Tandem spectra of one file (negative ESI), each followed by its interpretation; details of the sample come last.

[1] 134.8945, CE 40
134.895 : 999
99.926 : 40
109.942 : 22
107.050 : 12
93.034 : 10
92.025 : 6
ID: No annotation. It comes off at 1.7 min.

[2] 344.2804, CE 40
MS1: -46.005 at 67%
60.993 : 999 CHO3-
226.181 : 672 C13H24NO2-
99.009 : 503 C4H3O3-
282.283 : 453
275.258 : 295
279.185 : 277
263.167 : 263
69.034 : 262 C4H5O-
ID: Ion formula probably C19H38NO4-. It comes off at 1.7 min.

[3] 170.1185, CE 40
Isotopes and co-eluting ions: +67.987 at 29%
170.118 : 999 C9H16NO2- precursor
79.957 : 573
107.050 : 554 C7H7O-
106.066 : 392 C7H8N-
142.123 : 392 C8H16NO-
96.960 : 255
153.092 : 144 C9H13O2-
152.967 : 128
152.108 : 119 C9H14NO-
126.100 : 100
78.973 : 96
58.030 : 94 C2H4NO-
126.091 : 72
74.025 : 69 C2H4NO2-
ID: C9H16NO2-; most likely C9H17NO2 as [M-H]-. No structure assigned. It comes off at 1.8 min.
Chance of each structure for C9H17NO2 [M-H]-: gabapentin, NCC1(CC(=O)O)CCCCC1 (15%) | N-formyl-4,5-dimethylhexanamide, CC(C)C(C)CCC(=O)NC=O (3%) | none of these (82%)

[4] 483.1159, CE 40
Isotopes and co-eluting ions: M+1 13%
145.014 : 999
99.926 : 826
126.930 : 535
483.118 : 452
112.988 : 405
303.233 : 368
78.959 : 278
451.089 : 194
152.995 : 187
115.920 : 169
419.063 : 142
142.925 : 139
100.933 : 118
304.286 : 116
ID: Mass differences fit CH4O to 451.089. Fragments with one fitting formula: 145.014 C5H5O5-. It comes off at 1.8 min.

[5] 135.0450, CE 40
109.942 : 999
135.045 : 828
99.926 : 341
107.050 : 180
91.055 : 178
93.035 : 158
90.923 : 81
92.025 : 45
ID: C8H7O2-; most likely C8H8O2 as [M-H]-. No structure assigned. The spectrum may be mixed. It comes off at 1.8 min.

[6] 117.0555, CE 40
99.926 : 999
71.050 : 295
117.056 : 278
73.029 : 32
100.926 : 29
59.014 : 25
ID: The ion is C5H9O3-. A better scan would help confirm this. The spectrum may be mixed. It comes off at 1.8 min.

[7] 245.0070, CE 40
78.959 : 999 O3P-
96.970 : 927 H2O4P-
226.996 : 608 C5H8O8P-
87.009 : 83 C3H3O3-
245.008 : 83 C5H10O9P- precursor
87.045 : 44 C4H7O2-
185.082 : 31
59.014 : 29
154.948 : 26
83.050 : 23
171.066 : 18
157.070 : 17
88.049 : 17
181.027 : 15
ID: C5H10O9P-; most likely C5H11O9P as [M-H]-. No structure assigned. It comes off at 1.8 min.

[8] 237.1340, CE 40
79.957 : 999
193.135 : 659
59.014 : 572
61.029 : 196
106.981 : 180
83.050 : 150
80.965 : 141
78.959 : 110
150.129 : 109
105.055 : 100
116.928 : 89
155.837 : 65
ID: Fragments with one fitting formula: 105.055 C4H9O3-, 61.029 C2H5O2-, 59.014 C2H3O2-. The spectrum may be mixed. It comes off at 1.8 min.

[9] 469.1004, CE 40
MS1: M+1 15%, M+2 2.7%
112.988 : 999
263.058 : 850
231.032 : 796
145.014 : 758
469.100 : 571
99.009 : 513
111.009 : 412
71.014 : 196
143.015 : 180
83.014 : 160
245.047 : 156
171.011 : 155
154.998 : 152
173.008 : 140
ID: Fragments with one fitting formula: 145.014 C5H5O5-, 111.009 C5H3O3-, 99.009 C4H3O3-, 83.014 C4H3O2-, 71.014 C3H3O2-. It comes off at 1.8 min.

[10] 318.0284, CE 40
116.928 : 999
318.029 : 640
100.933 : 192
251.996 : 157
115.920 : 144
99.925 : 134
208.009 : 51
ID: Reads as inorganic or metal-containing ion. It comes off at 1.8 min.

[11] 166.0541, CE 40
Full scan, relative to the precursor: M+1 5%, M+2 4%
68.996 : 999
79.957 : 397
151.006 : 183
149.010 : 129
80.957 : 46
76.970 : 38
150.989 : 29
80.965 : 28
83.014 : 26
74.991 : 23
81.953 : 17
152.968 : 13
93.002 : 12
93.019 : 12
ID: Ion formula probably C5H12NO3S-. A better scan would help confirm this. Some main peaks are unassigned, so the spectrum may be mixed. It comes off at 1.9 min.

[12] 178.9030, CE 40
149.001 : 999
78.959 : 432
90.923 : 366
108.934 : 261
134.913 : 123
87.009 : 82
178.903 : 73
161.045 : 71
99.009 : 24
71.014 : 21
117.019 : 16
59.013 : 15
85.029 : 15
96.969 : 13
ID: No confident match or formula. The spectrum may be mixed. It comes off at 1.9 min.

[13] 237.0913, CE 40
237.091 : 999 C8H17N2O4S- precursor
79.957 : 355
193.134 : 52
158.893 : 43
106.981 : 33 C2H3O3S-
218.861 : 20
78.959 : 20
80.965 : 18 HO3S-
59.014 : 18 C2H3O2-
159.894 : 15
69.967 : 14
62.089 : 14
ID: [M-H]- of C8H18N2O4S, probably 4-(2-Hydroxyethyl)-1-piperazineethanesulfonic acid, O=S(=O)(O)CCN1CCN(CCO)CC1. A better scan would help confirm this. The spectrum may be mixed. It comes off at 1.9 min.
Chance of each structure for C8H18N2O4S [M-H]-: 4-(2-Hydroxyethyl)-1-piperazineethanesulfonic acid, O=S(=O)(O)CCN1CCN(CCO)CC1 (88%) | none of these (12%)

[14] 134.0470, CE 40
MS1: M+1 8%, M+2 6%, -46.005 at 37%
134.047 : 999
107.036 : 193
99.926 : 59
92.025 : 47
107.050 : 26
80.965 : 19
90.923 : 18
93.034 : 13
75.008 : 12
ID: Mass differences fit HCN to 107.036. Fragments with one fitting formula: 107.036 C4H3N4-, 93.034 C6H5O-, 92.025 C4H2N3-, 75.008 C2H3O3-. It comes off at 1.9 min.

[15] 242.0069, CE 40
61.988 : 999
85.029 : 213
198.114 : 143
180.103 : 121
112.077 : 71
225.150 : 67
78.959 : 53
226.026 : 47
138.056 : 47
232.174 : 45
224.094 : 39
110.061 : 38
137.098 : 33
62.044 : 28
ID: Candidate ion formulas, none certain: C5H9NO8P- 0.33. Fragments with one fitting formula: 85.029 C4H5O2-. The spectrum may be mixed. It comes off at 1.9 min.

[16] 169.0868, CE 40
125.097 : 999 C8H13O-
150.988 : 200
81.953 : 143
71.014 : 78 C3H3O2-
152.968 : 73
66.035 : 63
52.019 : 49
99.045 : 46 C5H7O2-
97.066 : 41 C6H9O-
57.034 : 40
125.060 : 38
136.955 : 35
68.050 : 30
65.931 : 29
ID: [M-H-H2O]- of C9H16O4; best candidate, uncertain: Azelaic acid, O=C(O)CCCCCCCC(=O)O. This ion alone may not settle the call. The spectrum may be mixed. It comes off at 1.9 min.

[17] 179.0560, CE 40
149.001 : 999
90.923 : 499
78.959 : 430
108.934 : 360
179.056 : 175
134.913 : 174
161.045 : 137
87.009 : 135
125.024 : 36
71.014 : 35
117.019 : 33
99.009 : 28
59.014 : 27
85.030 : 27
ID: Ion formula probably C6H11O6-. Some main peaks are unassigned, so the spectrum may be mixed. The spectrum may be mixed. It comes off at 2.0 min.

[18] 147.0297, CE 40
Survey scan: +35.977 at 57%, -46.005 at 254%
87.009 : 999 C3H3O3-
147.030 : 982 C5H7O5- precursor
85.030 : 818 C4H5O2-
61.988 : 501
103.981 : 190
57.034 : 153 C3H5O-
ID: The ion is C5H7O5-. A better scan would help confirm this. It comes off at 2.0 min.

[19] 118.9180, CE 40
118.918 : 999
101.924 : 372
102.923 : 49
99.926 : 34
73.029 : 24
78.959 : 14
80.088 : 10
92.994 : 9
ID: Reads as inorganic or metal-containing ion. The spectrum may be mixed. It comes off at 2.0 min.

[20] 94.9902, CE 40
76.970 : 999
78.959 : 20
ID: Ion formula probably CH4O3P-. Some main peaks are unassigned, so the spectrum may be mixed. The spectrum may be mixed. It comes off at 2.0 min.

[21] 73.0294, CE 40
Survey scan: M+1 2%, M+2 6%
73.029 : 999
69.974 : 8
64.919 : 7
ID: The ion is C3H5O2-. May be an in-source fragment. It comes off at 2.0 min.

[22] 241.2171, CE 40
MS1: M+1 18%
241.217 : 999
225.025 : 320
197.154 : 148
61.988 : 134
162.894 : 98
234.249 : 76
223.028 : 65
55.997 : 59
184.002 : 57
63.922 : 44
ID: Ion formula probably C15H29O2-. It comes off at 2.0 min.

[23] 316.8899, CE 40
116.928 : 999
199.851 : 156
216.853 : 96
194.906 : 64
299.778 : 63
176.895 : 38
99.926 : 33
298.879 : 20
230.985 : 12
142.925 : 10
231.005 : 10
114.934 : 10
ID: Reads as inorganic or metal-containing ion. The spectrum may be mixed. It comes off at 2.1 min.

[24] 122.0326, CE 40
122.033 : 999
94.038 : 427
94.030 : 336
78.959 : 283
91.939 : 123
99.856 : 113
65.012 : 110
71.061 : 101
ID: Mass differences fit CO to 94.038. It comes off at 2.1 min.

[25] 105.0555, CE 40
59.014 : 999 C2H3O2-
59.996 : 923
61.029 : 339 C2H5O2-
78.959 : 313
ID: Tentatively Diethylene glycol, OCCOCCO or a related isomer (C4H10O3, [M-H]-). Likely class: Organooxygen compounds. It comes off at 2.1 min.
Chance of each structure for C4H10O3 [M-H]-: Diethylene glycol, OCCOCCO (46%) | none of these (54%)

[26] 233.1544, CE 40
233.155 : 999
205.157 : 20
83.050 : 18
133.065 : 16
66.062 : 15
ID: The ion is C15H21O2-. It comes off at 2.2 min.

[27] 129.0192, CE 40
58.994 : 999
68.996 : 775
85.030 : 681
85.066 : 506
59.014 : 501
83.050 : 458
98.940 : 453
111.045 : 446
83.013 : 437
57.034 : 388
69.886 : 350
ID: The ion is C5H5O4-. The spectrum may be mixed. It comes off at 2.2 min.

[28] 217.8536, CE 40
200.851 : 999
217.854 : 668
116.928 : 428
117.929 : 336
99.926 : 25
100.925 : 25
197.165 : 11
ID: Reads as inorganic or metal-containing ion. It comes off at 2.2 min.

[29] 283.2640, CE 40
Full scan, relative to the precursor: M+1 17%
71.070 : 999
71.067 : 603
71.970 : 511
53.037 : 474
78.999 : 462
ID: The ion is C18H35O2-. Some main peaks are unassigned, so the spectrum may be mixed. It comes off at 2.3 min.

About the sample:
Acquired on: Thermo Q Exactive HF-X Orbitrap
Method: data-dependent MS/MS, negative mode
Run type: pooled QC
This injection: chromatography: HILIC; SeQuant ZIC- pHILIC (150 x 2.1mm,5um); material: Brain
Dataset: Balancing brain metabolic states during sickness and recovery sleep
